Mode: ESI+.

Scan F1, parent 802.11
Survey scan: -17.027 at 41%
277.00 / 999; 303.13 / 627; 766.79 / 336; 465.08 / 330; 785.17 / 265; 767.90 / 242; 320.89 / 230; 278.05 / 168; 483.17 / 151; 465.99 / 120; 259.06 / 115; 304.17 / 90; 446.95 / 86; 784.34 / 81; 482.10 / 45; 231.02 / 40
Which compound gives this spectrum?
Best ion formula, uncertain: C34H28NO22+. This spectrum alone may not be enough to confirm it. Observed at 32.0 min. Collision energy 35.

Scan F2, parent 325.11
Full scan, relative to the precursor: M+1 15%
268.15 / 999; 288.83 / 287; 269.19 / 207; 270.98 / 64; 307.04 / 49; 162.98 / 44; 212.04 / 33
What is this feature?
Best ion formula, uncertain: C12H21O10+. This spectrum alone may not be enough to confirm it. Observed at 32.0 min. Collision energy 35.

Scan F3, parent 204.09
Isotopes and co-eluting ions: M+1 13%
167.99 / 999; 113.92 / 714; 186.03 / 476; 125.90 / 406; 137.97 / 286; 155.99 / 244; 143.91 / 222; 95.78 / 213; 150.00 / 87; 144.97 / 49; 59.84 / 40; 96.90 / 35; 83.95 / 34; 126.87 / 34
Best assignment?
Best ion formula, uncertain: C8H14NO5+. This spectrum alone may not be enough to confirm it. Observed at 32.0 min. Collision energy 35.

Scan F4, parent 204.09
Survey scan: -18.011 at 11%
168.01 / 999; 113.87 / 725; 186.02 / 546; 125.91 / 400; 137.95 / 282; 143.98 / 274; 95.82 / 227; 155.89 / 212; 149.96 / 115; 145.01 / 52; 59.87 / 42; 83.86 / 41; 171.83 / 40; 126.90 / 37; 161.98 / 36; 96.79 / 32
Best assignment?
Best ion formula, uncertain: C8H14NO5+. This spectrum alone may not be enough to confirm it. Observed at 32.2 min. Collision energy 35.

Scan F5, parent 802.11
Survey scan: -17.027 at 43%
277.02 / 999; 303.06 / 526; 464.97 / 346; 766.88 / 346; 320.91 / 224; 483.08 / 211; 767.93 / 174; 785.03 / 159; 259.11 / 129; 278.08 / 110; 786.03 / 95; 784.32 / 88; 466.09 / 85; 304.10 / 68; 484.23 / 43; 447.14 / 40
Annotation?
Best ion formula, uncertain: C34H28NO22+. This spectrum alone may not be enough to confirm it. Observed at 32.6 min. Collision energy 35.

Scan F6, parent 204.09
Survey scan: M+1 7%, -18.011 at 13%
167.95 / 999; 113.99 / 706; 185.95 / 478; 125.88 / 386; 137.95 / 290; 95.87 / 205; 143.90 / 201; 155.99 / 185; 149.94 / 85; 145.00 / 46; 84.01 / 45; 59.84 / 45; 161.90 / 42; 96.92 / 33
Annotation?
Best ion formula, uncertain: C8H14NO5+. This spectrum alone may not be enough to confirm it. Observed at 32.6 min. Collision energy 35.

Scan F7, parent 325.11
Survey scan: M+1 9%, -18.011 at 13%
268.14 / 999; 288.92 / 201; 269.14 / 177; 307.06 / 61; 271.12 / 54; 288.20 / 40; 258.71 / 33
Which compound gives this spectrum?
Best ion formula, uncertain: C12H21O10+. This spectrum alone may not be enough to confirm it. Observed at 32.6 min. Collision energy 35.

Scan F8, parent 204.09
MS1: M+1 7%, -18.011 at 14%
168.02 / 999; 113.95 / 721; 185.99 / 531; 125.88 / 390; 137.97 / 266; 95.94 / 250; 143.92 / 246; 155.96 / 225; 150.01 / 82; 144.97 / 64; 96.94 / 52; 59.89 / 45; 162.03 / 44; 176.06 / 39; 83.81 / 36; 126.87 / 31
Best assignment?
Best ion formula, uncertain: C8H14NO5+. This spectrum alone may not be enough to confirm it. Observed at 32.7 min. Collision energy 35.

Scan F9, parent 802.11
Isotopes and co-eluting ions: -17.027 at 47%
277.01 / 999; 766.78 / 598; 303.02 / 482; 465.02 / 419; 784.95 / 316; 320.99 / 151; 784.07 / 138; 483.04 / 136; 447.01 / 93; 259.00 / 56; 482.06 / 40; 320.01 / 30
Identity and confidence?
Best ion formula, uncertain: C34H28NO22+. This spectrum alone may not be enough to confirm it. Observed at 32.8 min. Collision energy 35.
Possible structures for C34H24O22 [M+NH4]+ (probability): Pedunculagin, O=C1OCC2OC(O)C3OC(=O)c4cc(O)c(O)c(O)c4-c4c(cc(O)c(O)c4O)C(=O)OC3C2OC(=O)c2cc(O)c(O)c(O)c2-c2c1cc(O)c(O)c2O (0.37); O=C1OCC2OC(O)C3OC(=O)c4cc(O)c(O)c(O)c4-c4c(cc(O)c(O)c4O)C(=O)OC2C3OC(=O)c2cc(O)c(O)c(O)c2-c2c1cc(O)c(O)c2O (0.03); O=C1OCC2OC3OC(=O)c4cc(O)c(O)c(O)c4-c4c(cc(O)c(O)c4O)C(=O)OC(C3O)C2OC(=O)c2cc(O)c(O)c(O)c2-c2c1cc(O)c(O)c2O (0.03); none of these (0.57)

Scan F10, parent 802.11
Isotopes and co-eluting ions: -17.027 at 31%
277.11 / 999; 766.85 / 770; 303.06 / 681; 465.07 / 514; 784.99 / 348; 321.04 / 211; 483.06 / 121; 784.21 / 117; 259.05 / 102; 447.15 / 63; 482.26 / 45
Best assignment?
Best ion formula, uncertain: C34H28NO22+. This spectrum alone may not be enough to confirm it. Observed at 33.1 min. Collision energy 35.

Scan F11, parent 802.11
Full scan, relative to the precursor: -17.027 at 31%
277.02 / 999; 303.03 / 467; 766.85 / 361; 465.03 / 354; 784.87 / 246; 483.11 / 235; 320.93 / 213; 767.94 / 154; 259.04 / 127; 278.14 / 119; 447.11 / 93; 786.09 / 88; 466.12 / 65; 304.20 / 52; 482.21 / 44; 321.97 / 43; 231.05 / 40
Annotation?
Best ion formula, uncertain: C34H28NO22+. This spectrum alone may not be enough to confirm it. Observed at 33.3 min. Collision energy 35.

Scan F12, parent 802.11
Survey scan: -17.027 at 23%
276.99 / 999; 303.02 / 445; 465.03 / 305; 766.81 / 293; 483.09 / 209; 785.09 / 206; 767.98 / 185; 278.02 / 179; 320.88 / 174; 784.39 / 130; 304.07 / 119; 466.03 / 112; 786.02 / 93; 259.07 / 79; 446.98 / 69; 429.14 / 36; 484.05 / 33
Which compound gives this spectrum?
Best ion formula, uncertain: C34H28NO22+. This spectrum alone may not be enough to confirm it. Observed at 33.4 min. Collision energy 35.

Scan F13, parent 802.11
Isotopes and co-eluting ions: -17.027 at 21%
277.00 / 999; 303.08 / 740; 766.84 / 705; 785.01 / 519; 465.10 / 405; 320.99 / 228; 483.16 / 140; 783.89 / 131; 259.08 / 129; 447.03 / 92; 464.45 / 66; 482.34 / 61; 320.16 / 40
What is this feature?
Best ion formula, uncertain: C34H28NO22+. This spectrum alone may not be enough to confirm it. Observed at 33.5 min. Collision energy 35.
Possible structures for C34H24O22 [M+NH4]+ (probability): Pedunculagin, O=C1OCC2OC(O)C3OC(=O)c4cc(O)c(O)c(O)c4-c4c(cc(O)c(O)c4O)C(=O)OC3C2OC(=O)c2cc(O)c(O)c(O)c2-c2c1cc(O)c(O)c2O (0.37); O=C1OCC2OC(O)C3OC(=O)c4cc(O)c(O)c(O)c4-c4c(cc(O)c(O)c4O)C(=O)OC2C3OC(=O)c2cc(O)c(O)c(O)c2-c2c1cc(O)c(O)c2O (0.03); O=C1OCC2OC3OC(=O)c4cc(O)c(O)c(O)c4-c4c(cc(O)c(O)c4O)C(=O)OC(C3O)C2OC(=O)c2cc(O)c(O)c(O)c2-c2c1cc(O)c(O)c2O (0.03); none of these (0.57)

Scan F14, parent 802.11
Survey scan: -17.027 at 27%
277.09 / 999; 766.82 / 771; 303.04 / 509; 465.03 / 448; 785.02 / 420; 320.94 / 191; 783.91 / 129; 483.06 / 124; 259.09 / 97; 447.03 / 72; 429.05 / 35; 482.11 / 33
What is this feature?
Best ion formula, uncertain: C34H28NO22+. This spectrum alone may not be enough to confirm it. Observed at 33.6 min. Collision energy 35.

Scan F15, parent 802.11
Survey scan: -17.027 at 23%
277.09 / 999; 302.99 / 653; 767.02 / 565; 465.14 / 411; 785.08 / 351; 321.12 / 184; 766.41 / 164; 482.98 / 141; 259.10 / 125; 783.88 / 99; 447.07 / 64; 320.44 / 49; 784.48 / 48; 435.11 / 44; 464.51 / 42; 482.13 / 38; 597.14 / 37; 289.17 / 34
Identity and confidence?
Best ion formula, uncertain: C34H28NO22+. This spectrum alone may not be enough to confirm it. Observed at 33.7 min. Collision energy 35.

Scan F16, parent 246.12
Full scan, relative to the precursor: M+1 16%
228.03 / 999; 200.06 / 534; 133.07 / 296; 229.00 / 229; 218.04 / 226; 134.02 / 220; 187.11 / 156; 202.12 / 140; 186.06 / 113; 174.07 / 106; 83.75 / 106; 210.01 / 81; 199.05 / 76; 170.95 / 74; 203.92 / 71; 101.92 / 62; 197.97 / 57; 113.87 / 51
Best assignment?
Best ion formula, uncertain: C13H16N3O2+. This spectrum alone may not be enough to confirm it. Observed at 33.9 min. Collision energy 35.

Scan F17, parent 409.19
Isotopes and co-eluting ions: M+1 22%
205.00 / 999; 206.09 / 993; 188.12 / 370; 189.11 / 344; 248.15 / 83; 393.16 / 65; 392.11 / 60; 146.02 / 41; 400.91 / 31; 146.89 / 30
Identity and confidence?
Best ion formula, uncertain: C22H25N4O4+. This spectrum alone may not be enough to confirm it. Observed at 33.9 min. Collision energy 35.

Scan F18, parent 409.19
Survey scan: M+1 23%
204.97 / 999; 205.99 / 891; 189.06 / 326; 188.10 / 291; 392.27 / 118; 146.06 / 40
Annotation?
Best ion formula, uncertain: C22H25N4O4+. This spectrum alone may not be enough to confirm it. Observed at 34.0 min. Collision energy 35.

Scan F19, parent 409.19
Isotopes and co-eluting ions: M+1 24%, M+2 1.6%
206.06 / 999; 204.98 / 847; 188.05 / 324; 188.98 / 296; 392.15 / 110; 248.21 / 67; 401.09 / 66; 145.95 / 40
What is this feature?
Best ion formula, uncertain: C22H25N4O4+. This spectrum alone may not be enough to confirm it. Observed at 34.1 min. Collision energy 35.

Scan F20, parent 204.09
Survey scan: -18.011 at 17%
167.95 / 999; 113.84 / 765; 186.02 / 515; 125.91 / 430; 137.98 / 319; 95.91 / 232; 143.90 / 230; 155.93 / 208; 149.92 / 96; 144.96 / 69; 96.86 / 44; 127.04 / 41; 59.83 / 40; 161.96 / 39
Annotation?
Best ion formula, uncertain: C8H14NO5+. This spectrum alone may not be enough to confirm it. Observed at 34.7 min. Collision energy 35.

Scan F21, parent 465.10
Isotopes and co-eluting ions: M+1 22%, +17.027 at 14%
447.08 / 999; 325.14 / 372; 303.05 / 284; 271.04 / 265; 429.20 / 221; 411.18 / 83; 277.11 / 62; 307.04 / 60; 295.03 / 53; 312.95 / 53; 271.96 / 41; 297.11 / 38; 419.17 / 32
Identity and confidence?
Best ion formula, uncertain: C19H22NaO12+. This spectrum alone may not be enough to confirm it. Observed at 35.4 min. Collision energy 35.

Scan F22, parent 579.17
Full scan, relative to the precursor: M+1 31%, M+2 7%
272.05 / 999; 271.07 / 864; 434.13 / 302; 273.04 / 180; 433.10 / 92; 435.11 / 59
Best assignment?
Best ion formula, uncertain: C27H31O14+. This spectrum alone may not be enough to confirm it. Observed at 35.8 min. Collision energy 35.
Possible structures for C27H30O14 [M+H]+ (probability): CC(O)(CC(=O)O)CC(=O)OCC1OC(Oc2cc(O)c3c(c2)OC(c2ccc(O)cc2)CC3=O)C(O)C(O)C1O (in silico) (0.14); none of these (0.86)

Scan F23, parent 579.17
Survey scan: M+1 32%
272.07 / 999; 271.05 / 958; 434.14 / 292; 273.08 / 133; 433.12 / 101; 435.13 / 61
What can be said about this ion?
Best ion formula, uncertain: C27H31O14+. This spectrum alone may not be enough to confirm it. Observed at 36.0 min. Collision energy 35.
Possible structures for C27H30O14 [M+H]+ (probability): CC(O)(CC(=O)O)CC(=O)OCC1OC(Oc2cc(O)c3c(c2)OC(c2ccc(O)cc2)CC3=O)C(O)C(O)C1O (in silico) (0.14); none of these (0.86)

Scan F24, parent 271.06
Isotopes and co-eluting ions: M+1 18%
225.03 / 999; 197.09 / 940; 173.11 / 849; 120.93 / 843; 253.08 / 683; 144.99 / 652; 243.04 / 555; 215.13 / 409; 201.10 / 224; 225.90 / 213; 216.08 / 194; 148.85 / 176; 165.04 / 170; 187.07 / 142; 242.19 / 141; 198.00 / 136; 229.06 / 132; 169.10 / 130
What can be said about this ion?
Best ion formula, uncertain: C15H11O5+. This spectrum alone may not be enough to confirm it. Observed at 36.0 min. Collision energy 35.

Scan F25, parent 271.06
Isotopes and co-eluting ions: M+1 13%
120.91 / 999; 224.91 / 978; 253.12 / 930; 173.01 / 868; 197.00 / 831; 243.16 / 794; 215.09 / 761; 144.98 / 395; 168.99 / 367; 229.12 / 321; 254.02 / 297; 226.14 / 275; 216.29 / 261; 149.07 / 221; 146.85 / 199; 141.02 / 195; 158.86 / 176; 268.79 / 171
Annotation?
Best ion formula, uncertain: C15H11O5+. This spectrum alone may not be enough to confirm it. Observed at 36.1 min. Collision energy 35.

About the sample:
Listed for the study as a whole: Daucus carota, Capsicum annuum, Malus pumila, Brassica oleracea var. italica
Mass spectrometer: LTQ-FT (Thermo Fisher Scientific)
Run details: organism: Fragaria x ananassa; isolate: KDRI2022_SE62_KP015; tissue: fruit
Title: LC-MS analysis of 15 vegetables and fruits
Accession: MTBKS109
